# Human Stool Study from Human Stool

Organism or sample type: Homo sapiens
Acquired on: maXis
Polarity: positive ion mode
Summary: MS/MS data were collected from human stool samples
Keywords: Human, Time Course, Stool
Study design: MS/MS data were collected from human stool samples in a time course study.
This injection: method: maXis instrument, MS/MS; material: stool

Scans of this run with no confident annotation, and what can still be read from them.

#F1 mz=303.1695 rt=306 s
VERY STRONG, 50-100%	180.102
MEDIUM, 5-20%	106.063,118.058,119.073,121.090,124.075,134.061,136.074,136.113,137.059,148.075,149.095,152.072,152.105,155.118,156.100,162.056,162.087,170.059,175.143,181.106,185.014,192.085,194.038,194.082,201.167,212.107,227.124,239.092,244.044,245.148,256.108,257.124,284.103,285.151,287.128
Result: Likely formula C17H22N2O3 ([M+H]+, ion C17H23N2O3+). This scan alone may not settle the call.
Possible structures for C17H22N2O3 [M+H]+ (probability): 0.05 trichostatin A, CC(C=CC(=O)NO)=CC(C)C(=O)c1ccc(N(C)C)cc1; 0.03 CCOC(=O)c1[nH]c(C)c(CNc2cccc(OC)c2)c1C; 0.03 CC(C=CC(N)=O)=CC(C)(O)C(=O)c1ccc(N(C)C)cc1; 0.89 none of these

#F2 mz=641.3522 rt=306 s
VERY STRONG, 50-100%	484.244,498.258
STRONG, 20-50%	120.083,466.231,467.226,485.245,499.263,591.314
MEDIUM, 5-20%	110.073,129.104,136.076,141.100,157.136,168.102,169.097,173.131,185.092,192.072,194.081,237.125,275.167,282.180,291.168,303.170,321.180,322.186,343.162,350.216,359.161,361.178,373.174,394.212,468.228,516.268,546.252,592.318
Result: Best ion formula, uncertain: C34H49N4O8+. Another ion of the same compound would help confirm this.

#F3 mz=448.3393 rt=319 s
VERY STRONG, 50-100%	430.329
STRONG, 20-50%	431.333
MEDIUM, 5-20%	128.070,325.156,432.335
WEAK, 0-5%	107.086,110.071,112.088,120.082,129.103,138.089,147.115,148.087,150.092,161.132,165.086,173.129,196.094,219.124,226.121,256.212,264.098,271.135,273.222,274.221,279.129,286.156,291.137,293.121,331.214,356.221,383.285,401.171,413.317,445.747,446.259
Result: Composition C27H46NO4+; not identified further. This scan alone may not settle the call.
